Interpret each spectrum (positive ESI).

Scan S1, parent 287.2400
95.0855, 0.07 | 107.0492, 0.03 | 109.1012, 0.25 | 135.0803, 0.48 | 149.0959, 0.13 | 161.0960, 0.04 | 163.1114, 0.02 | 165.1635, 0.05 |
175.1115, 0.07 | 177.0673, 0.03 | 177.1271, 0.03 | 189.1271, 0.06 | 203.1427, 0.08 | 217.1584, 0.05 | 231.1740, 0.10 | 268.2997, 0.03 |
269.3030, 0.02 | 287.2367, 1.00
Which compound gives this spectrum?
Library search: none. Ranked ion formulas (unconfirmed): C17H35OS+, score 0.19. tR 23.4 min.

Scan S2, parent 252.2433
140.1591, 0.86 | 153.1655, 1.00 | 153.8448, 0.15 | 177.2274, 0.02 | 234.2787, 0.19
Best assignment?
Composition C15H30N3+; not identified further. This scan alone may not settle the call. Much of the strong signal is not assigned to this ion. tR 23.1 min.

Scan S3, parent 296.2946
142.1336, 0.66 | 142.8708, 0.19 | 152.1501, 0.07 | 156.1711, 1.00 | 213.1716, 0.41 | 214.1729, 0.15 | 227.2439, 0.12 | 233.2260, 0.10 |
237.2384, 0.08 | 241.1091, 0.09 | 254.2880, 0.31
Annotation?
Composition C19H38NO+; not identified further. This scan alone may not settle the call. Much of the strong signal is not assigned to this ion. tR 23.2 min.

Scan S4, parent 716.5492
97.1013, 0.06 C7H13+ | 111.1169, 0.04 C8H15+ | 117.0910, 0.13 C6H13O2+ | 131.0701, 0.06 C6H11O3+ | 133.0858, 1.00 C6H13O3+ | 140.1433, 0.04 | 175.0961, 0.03 | 177.1118, 0.26 C8H17O4+ |
184.0730, 0.08 | 221.1386, 0.03
Identity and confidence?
[M+NH4]+ of C36H74O12; a weak lead is CCCCCCCCCCCCCCOCCOCCOCCOCCOCCOCCOCCOCCOCCOCCOCCO or something close to it. Class: Organooxygen compounds. Estimated probability 0.52. tR 22.6 min.
Ranked candidates for C36H74O12 [M+NH4]+: CCCCCCCCCCCCCCOCCOCCOCCOCCOCCOCCOCCOCCOCCOCCOCCO: 0.52; other: 0.48

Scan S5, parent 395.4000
95.0856, 0.01 C7H11+ | 109.1012, 0.01 C8H13+ | 123.1168, 0.11 C9H15+ | 138.1277, 0.01 C9H16N+ | 140.1434, 0.01 C9H18N+ | 149.0596, 0.01 | 163.1116, 0.01 C11H15O+ | 256.2633, 0.01 C16H34NO+ (C9H17N lost) |
322.3104, 0.10 C21H40NO+ (C4H11N lost) | 339.2081, 0.03 | 377.3410, 0.01 | 378.3732, 0.10 C25H48NO+ (NH3 lost) | 395.3993, 1.00 C25H51N2O+ (precursor)
What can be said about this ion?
[M+H]+ of C25H50N2O; a weak lead is N-(2,2,6,6-tetramethylpiperidin-4-yl)hexadecanamide, CCCCCCCCCCCCCCCC(=O)NC1CC(C)(C)NC(C)(C)C1 or something close to it. Class: Fatty Acyls. Estimated probability 0.65. tR 22.5 min.
Ranked candidates for C25H50N2O [M+H]+: N-(2,2,6,6-tetramethylpiperidin-4-yl)hexadecanamide, CCCCCCCCCCCCCCCC(=O)NC1CC(C)(C)NC(C)(C)C1: 0.65; other: 0.35

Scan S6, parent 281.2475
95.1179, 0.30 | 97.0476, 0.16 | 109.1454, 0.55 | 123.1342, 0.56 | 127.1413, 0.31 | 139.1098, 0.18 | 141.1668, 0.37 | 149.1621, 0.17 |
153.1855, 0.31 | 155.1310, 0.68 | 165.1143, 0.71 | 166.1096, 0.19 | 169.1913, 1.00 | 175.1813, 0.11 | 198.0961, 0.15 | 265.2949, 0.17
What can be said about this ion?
Composition C18H33O2+; not identified further. This scan alone may not settle the call. Much of the strong signal is not assigned to this ion. tR 23.1 min.

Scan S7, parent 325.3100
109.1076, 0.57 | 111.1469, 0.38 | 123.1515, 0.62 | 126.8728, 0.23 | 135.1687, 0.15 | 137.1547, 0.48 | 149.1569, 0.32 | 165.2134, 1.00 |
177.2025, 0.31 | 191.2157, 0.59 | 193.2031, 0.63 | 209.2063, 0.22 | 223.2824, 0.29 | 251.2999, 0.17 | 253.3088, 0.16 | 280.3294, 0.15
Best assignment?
Composition C21H41O2+; not identified further. This scan alone may not settle the call. Much of the strong signal is not assigned to this ion. tR 23.5 min.

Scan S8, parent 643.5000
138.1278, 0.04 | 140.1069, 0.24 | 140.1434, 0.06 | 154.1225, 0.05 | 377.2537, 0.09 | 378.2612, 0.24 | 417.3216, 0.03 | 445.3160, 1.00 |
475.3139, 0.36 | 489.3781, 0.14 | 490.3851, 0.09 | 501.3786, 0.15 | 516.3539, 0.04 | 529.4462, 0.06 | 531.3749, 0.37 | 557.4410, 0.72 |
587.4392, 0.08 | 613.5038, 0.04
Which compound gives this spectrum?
Reads as inorganic or metal-containing ion. This scan alone may not settle the call. Estimated probability 0.78. tR 23.4 min.

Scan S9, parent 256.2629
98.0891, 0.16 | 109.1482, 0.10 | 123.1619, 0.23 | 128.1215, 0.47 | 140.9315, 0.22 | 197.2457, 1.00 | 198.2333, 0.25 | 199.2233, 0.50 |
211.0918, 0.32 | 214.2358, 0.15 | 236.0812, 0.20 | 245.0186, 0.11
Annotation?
Composition C16H34NO+; not identified further. This scan alone may not settle the call. Much of the strong signal is not assigned to this ion. tR 23.3 min.

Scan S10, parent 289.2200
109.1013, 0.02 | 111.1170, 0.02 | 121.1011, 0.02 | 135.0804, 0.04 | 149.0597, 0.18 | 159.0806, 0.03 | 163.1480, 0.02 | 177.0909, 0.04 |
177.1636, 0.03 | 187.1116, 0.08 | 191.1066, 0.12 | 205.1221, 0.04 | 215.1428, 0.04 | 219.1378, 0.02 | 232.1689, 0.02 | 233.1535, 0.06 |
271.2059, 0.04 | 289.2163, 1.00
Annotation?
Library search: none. No confident formula. Low-mass fragments fit 111.1170 C8H15+. tR 22.5 min.

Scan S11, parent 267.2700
95.0857, 0.22 C7H11+ (C11H24O lost) | 97.1014, 0.08 C7H13+ (C11H22O lost) | 99.0806, 0.03 C6H11O+ (C12H24 lost) | 109.1013, 0.24 C8H13+ (C10H22O lost) | 111.1170, 0.05 C8H15+ (C10H20O lost) | 113.0596, 0.03 | 113.0962, 0.03 C7H13O+ (C11H22 lost) | 123.1169, 0.18 C9H15+ (C9H20O lost) |
137.1325, 0.07 C10H17+ (C8H18O lost) | 151.1479, 0.04 C11H19+ (C7H16O lost) | 165.1274, 0.03 | 165.1637, 0.09 C12H21+ (C6H14O lost) | 179.1429, 0.02 | 183.1742, 0.06 C12H23O+ (C6H12 lost) | 193.1950, 0.02 C14H25+ (C4H10O lost) | 210.1852, 0.05 |
249.2206, 0.05 | 267.2689, 1.00 C18H35O+ (precursor)
Annotation?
C18H35O+; most likely C18H34O as [M+H]+. No structure assigned. Estimated probability 0.73. tR 22.9 min.

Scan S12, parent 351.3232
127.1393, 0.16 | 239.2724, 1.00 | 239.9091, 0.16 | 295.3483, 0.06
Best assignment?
C19H39N6+; most likely C19H38N6 as [M+H]+. No structure assigned. This scan alone may not settle the call. Estimated probability 0.72. tR 23.0 min.
Ranked candidates for C19H38N6 [M+H]+: CC(C)(C)CC(C)(C)Nc1nc(N)nc(NC(C)(C)CC(C)(C)C)n1 (in silico): 0.13; other: 0.87

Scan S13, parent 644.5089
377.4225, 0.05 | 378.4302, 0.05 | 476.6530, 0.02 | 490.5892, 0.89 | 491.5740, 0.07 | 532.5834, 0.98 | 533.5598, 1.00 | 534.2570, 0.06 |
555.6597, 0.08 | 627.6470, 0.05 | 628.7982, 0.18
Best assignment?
Reads as inorganic or metal-containing ion. Estimated probability 0.65. tR 23.0 min.

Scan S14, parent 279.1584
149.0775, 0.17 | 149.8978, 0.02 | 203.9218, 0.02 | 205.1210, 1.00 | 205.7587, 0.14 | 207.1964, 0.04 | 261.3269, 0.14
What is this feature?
Best ion formula, uncertain: C16H23O4+. This scan alone may not settle the call. tR 23.5 min.

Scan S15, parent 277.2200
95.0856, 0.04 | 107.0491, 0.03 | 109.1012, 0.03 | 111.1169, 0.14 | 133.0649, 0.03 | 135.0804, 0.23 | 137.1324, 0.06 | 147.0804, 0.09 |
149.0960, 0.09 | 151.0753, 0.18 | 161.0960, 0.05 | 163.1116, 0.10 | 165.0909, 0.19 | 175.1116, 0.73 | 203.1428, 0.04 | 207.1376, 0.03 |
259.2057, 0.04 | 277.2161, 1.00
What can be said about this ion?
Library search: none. No confident formula. tR 23.2 min.

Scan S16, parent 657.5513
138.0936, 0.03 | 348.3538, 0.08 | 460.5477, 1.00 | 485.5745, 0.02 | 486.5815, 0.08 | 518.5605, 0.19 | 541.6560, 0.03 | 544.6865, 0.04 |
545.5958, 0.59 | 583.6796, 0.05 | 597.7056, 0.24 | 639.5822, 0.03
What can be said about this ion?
Reads as inorganic or metal-containing ion. This scan alone may not settle the call. Estimated probability 0.75. tR 22.8 min.

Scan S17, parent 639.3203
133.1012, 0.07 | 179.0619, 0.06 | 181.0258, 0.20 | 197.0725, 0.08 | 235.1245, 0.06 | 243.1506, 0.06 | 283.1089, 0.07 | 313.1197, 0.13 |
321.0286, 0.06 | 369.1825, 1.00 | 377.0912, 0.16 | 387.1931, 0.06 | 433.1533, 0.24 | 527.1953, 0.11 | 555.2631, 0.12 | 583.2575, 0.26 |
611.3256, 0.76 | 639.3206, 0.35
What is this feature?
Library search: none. Ranked ion formulas (unconfirmed): C33H53O8P2+, score 0.40. Losses from the precursor: CO to 611.3256, C4H8 to 583.2575. Low-mass fragments fit 133.1012 C10H13+. tR 23.2 min.

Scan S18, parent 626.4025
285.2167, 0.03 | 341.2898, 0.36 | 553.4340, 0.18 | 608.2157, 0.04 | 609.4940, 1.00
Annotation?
Composition C37H56NO7+; not identified further. This scan alone may not settle the call. Much of the strong signal is not assigned to this ion. tR 22.8 min.

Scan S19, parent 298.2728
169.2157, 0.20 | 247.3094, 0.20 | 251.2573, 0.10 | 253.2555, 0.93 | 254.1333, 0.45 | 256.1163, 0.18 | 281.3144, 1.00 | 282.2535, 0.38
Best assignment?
Composition C18H36NO2+; not identified further. Much of the strong signal is not assigned to this ion. tR 22.6 min.

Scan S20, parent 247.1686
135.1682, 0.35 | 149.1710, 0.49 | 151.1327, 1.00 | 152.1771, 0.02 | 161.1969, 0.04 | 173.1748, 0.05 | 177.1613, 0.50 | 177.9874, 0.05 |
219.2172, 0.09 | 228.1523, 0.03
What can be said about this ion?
Composition C16H23O2+; not identified further. This scan alone may not settle the call. Much of the strong signal is not assigned to this ion. tR 22.8 min.

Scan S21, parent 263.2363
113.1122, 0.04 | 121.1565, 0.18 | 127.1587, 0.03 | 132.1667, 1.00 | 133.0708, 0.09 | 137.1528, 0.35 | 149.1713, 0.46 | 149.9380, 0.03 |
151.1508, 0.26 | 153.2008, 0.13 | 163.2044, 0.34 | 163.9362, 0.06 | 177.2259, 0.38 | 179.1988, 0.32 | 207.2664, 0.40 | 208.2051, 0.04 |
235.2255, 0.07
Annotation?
Composition C18H31O+; not identified further. This scan alone may not settle the call. Much of the strong signal is not assigned to this ion. tR 22.8 min.

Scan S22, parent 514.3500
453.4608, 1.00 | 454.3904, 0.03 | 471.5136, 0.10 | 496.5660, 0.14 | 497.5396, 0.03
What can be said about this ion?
Best ion formula, uncertain: C24H53NO8P+. This scan alone may not settle the call. Much of the strong signal is not assigned to this ion. tR 23.1 min.

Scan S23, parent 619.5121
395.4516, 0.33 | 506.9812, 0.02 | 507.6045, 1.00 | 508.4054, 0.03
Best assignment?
Reads as inorganic or metal-containing ion. Estimated probability 0.65. tR 23.5 min.

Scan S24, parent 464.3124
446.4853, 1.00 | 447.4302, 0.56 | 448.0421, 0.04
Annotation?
Composition C23H47NO6P+; not identified further. This scan alone may not settle the call. Much of the strong signal is not assigned to this ion. tR 23.3 min.

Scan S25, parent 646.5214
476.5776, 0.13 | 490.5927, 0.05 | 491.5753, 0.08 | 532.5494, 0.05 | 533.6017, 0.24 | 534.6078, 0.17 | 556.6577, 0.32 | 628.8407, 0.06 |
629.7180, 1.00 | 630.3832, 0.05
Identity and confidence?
Reads as inorganic or metal-containing ion. Estimated probability 0.65. tR 22.6 min.

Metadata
Sample origin: Homo sapiens
Mass spectrometer: LTQ Orbitrap Velos
Material: primary human airway epithelial cells
Method: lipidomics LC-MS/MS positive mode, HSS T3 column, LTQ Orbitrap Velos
Time: 24 h
Treatment: icMERS-CoV infection
Dataset: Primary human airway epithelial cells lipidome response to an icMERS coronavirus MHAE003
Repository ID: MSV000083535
